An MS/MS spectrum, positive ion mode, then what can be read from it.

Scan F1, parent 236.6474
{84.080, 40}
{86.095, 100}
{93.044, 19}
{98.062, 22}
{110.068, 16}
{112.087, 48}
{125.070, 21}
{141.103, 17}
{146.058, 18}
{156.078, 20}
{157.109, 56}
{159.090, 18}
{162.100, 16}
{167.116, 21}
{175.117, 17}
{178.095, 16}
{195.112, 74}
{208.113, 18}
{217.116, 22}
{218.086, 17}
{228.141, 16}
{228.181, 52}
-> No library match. No confident formula. Observed at 43 s.

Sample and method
Organism: Eggerthella lenta
Instrument: maXis
Preparation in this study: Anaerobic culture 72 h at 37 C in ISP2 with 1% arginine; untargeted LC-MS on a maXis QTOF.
Strain: DSM2243UCSF
Time: 72 h
Medium: ISP2 with 1% arginine
Setting: anaerobic, 37 C
Method: maXis
Data set: UCSF E lenta cultures of 30 isolates
